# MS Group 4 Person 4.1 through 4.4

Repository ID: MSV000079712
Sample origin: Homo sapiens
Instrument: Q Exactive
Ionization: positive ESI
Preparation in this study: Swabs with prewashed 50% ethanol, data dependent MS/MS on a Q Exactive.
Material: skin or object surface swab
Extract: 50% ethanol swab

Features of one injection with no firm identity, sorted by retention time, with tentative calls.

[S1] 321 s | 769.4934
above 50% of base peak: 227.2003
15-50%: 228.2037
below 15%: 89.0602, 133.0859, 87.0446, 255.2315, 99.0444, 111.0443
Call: Fragments with one fitting formula: 133.0859 C6H13O3+, 89.0602 C4H9O2+.

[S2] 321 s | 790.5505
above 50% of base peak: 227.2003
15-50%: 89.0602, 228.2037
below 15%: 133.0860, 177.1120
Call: Likely CCCCCCCCCCCC(=O)OCCOCCOCCOCCOCCOCCOCCOCCOCCOCCOCCOCCOCCO or a close isomer (C38H76O15, [M+NH4]+). Likely class: Fatty Acyls.
Ranked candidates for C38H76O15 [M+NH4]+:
  CCCCCCCCCCCC(=O)OCCOCCOCCOCCOCCOCCOCCOCCOCCOCCOCCOCCOCCO, p=0.73
  other, p=0.27
Peaks:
  89.0602: C4H9O2+
  133.0860: C6H13O3+
  227.2003: C14H27O2+

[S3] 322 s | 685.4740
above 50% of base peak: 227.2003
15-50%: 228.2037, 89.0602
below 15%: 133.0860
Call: Likely CCCCCCCCCCCC(=O)OCCOCCOCCOCCOCCOCCOCCOCCOCCOCCOCCO or a close isomer (C34H68O13, [M+H]+). Likely class: Fatty Acyls.
Ranked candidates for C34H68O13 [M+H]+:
  CCCCCCCCCCCC(=O)OCCOCCOCCOCCOCCOCCOCCOCCOCCOCCOCCO, p=0.74
  other, p=0.26
Peaks:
  89.0602: C4H9O2+
  133.0860: C6H13O3+
  227.2003: C14H27O2+

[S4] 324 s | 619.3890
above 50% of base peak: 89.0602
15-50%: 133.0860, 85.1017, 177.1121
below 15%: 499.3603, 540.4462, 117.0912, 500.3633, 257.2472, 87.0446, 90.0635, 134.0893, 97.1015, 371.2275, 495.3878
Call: Fragments with one fitting formula: 133.0860 C6H13O3+, 117.0912 C6H13O2+, 89.0602 C4H9O2+, 87.0446 C4H7O2+, 85.1017 C6H13+. Commonly read as 133.0860 (polyethylene glycol unit), 89.0602 (polyethylene glycol unit), though other structures fit.

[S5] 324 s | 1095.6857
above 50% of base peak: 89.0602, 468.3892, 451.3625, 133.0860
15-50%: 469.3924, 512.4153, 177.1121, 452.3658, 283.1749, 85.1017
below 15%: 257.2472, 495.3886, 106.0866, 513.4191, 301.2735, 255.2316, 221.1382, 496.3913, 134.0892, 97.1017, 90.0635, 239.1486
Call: Fragments with one fitting formula: 133.0860 C6H13O3+, 106.0866 C4H12NO2+, 89.0602 C4H9O2+, 85.1017 C6H13+. Commonly read as 133.0860 (polyethylene glycol unit), 89.0602 (polyethylene glycol unit), though other structures fit.

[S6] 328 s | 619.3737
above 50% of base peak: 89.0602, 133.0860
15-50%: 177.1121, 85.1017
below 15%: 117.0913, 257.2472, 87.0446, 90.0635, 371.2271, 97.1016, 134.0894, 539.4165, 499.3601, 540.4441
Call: Tentatively CCCCCCCCCCCCOCCOCCOCCOCCOCCOCCOCCOCCOS(=O)(=O)O or a related isomer (C28H58O12S, [M+H]+).
Ranked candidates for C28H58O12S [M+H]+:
  CCCCCCCCCCCCOCCOCCOCCOCCOCCOCCOCCOCCOS(=O)(=O)O, p=0.60
  other, p=0.40
Peaks:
  85.1017: C6H13+
  87.0446: C4H7O2+
  89.0602: C4H9O2+
  117.0913: C6H13O2+
  133.0860: C6H13O3+
  177.1121: C8H17O4+
  257.2472: C16H33O2+
  371.2271: C16H35O9+

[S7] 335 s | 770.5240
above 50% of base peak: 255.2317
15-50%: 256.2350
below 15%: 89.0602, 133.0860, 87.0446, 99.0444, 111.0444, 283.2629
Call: Tentative composition C36H77NNaO14+. Another ion of the same compound would help confirm this.
Peaks:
  87.0446: C4H7O2+
  89.0602: C4H9O2+
  99.0444: C5H7O2+
  133.0860: C6H13O3+
  255.2317: C16H31O2+

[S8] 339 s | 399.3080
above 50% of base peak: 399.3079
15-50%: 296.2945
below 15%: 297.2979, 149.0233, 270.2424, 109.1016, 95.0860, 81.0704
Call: Composition C21H44NaO5+; not identified further. Another ion of the same compound would help confirm this.

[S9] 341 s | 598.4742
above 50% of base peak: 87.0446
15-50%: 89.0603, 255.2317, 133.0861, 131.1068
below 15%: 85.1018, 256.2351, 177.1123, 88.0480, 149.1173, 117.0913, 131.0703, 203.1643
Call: Fragments with one fitting formula: 133.0861 C6H13O3+, 131.1068 C7H15O2+, 89.0603 C4H9O2+, 87.0446 C4H7O2+, 85.1018 C6H13+. Commonly read as 133.0861 (polyethylene glycol unit), 89.0603 (polyethylene glycol unit), though other structures fit.

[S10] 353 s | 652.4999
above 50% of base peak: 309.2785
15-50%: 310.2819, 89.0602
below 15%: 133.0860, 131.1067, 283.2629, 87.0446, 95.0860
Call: Tentatively CCCCCCCCC=CCCCCCCCC(=O)OCCOCCOCCOCCOCCOCCOCCOCCO or a related isomer (C34H66O10, [M+NH4]+).
Ranked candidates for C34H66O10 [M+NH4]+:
  CCCCCCCCC=CCCCCCCCC(=O)OCCOCCOCCOCCOCCOCCOCCOCCO, p=0.58
  other, p=0.42
Peaks:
  131.1067: C7H15O2+
  283.2629: C18H35O2+
  309.2785: C20H37O2+

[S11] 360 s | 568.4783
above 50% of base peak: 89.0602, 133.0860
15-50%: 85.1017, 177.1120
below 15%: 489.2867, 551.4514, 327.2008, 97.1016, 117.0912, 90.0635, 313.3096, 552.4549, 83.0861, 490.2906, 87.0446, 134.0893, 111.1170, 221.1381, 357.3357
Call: Tentatively CCCCCCCCCCCCCCCCOCCOCCOCCOCCOCCOCCOCCO or a related isomer (C30H62O8, [M+NH4]+). Likely class: Organooxygen compounds.
Ranked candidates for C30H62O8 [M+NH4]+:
  CCCCCCCCCCCCCCCCOCCOCCOCCOCCOCCOCCOCCO, p=0.40
  other, p=0.60
Peaks:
  83.0861: C6H11+
  85.1017: C6H13+
  87.0446: C4H7O2+
  97.1016: C7H13+
  117.0912: C6H13O2+
  327.2008: C14H31O8+
  551.4514: C30H63O8+

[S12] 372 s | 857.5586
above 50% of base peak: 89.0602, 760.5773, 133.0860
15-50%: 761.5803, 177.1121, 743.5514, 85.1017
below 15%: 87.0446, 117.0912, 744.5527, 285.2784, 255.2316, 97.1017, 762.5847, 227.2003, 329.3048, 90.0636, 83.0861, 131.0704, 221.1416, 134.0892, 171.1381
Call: Fragments with one fitting formula: 133.0860 C6H13O3+, 117.0912 C6H13O2+, 97.1017 C7H13+, 89.0602 C4H9O2+, 87.0446 C4H7O2+, 85.1017 C6H13+. Commonly read as 133.0860 (polyethylene glycol unit), 89.0602 (polyethylene glycol unit), though other structures fit.

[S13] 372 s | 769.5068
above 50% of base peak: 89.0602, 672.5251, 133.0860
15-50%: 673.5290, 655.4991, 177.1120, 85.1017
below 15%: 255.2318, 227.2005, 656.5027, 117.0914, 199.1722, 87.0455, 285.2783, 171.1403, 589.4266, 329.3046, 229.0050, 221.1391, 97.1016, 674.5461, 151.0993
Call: Fragments with one fitting formula: 133.0860 C6H13O3+, 117.0914 C6H13O2+, 97.1016 C7H13+, 89.0602 C4H9O2+, 85.1017 C6H13+. Commonly read as 133.0860 (polyethylene glycol unit), 89.0602 (polyethylene glycol unit), though other structures fit.

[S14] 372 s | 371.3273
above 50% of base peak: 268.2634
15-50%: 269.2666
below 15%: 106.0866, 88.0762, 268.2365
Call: Tentative composition C21H43N2O3+.
Peaks:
  88.0762: C4H10NO+
  106.0866: C4H12NO2+
  268.2634: C17H34NO+

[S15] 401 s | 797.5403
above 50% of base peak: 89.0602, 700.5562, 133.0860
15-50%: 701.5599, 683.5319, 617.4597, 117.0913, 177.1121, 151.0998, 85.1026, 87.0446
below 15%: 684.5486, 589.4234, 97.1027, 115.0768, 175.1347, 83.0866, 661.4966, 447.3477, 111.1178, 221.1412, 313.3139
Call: Tentative composition C36H81N2O14S+. Another ion of the same compound would help confirm this.
Peaks:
  83.0866: C6H11+
  87.0446: C4H7O2+
  89.0602: C4H9O2+
  111.1178: C8H15+
  117.0913: C6H13O2+
  133.0860: C6H13O3+
  151.0998: C9H13NO+•
  177.1121: C8H17O4+

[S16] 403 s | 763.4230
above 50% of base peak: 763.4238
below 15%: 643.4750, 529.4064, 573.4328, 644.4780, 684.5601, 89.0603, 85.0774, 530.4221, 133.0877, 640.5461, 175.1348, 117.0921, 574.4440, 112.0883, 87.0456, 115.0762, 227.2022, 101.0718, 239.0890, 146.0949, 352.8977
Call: Fragments with one fitting formula: 115.0762 C6H11O2+, 89.0603 C4H9O2+. Commonly read as 89.0603 (polyethylene glycol unit), though other structures fit.

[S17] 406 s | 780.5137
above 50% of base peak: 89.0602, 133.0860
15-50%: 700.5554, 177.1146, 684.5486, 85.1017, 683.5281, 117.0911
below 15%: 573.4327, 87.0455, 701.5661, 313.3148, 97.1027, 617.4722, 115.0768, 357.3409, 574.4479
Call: Tentative composition C36H78NO14S+. This scan alone may not settle the call.
Ranked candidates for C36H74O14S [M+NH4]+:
  CCCCCCCCCCCCCCCCOCCOCCOCCOCCOCCOCCOCCOCCOCCOCCOS(=O)(=O)O, p=0.31
  other, p=0.69
Peaks:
  85.1017: C6H13+
  89.0602: C4H9O2+
  117.0911: C6H13O2+
  133.0860: C6H13O3+
  177.1146: C11H15NO+•
  683.5281: C36H75O11+

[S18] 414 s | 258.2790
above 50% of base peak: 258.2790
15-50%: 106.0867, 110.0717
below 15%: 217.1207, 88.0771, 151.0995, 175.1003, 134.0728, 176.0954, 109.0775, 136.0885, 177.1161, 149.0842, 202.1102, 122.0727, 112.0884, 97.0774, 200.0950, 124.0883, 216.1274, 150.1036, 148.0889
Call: Not annotated.

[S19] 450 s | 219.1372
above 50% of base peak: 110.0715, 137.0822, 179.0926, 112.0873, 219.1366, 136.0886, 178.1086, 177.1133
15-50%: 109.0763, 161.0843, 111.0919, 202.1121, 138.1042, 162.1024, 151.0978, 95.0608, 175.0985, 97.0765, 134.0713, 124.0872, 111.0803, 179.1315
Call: Possibly a dimer of the ion at 110.0715. Losses from the precursor: NH3 to 202.1121. Fragments with one fitting formula: 162.1024 C9H12N3+, 151.0978 C7H11N4+, 137.0822 C6H9N4+, 134.0713 C7H8N3+, 124.0872 C6H10N3+, 111.0919 C6H11N2+, 110.0715 C5H8N3+, 97.0765 C5H9N2+. Commonly read as 110.0715 (histidine immonium), though other structures fit.

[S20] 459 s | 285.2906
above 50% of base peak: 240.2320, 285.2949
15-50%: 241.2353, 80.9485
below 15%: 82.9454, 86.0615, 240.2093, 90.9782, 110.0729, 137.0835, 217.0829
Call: Losses from the precursor: C2H7N to 240.2320. Candidate ion formulas, none certain: C17H37N2O+, score 0.14.

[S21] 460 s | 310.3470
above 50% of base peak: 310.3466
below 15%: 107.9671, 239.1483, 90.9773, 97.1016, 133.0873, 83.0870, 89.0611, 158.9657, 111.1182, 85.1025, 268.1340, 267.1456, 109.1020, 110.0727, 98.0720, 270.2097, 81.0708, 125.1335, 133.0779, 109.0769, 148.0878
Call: Fragments with one fitting formula: 109.1020 C8H13+, 109.0769 C6H9N2+, 97.1016 C7H13+.

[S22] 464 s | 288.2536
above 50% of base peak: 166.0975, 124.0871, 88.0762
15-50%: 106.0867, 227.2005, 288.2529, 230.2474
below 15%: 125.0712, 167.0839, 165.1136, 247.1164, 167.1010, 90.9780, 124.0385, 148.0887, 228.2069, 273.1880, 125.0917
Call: Composition C16H34NO3+; not identified further.

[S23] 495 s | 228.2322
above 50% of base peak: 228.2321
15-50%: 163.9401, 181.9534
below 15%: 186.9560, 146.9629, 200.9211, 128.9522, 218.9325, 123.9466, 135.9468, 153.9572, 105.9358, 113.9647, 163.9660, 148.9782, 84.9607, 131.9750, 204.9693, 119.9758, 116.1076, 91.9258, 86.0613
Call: Likely inorganic or metal-containing ion.

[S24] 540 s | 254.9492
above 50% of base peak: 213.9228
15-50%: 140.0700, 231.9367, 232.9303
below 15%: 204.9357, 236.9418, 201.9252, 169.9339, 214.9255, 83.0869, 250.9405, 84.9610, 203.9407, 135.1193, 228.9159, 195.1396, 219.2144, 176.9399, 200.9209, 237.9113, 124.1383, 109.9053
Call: Likely inorganic or metal-containing ion.
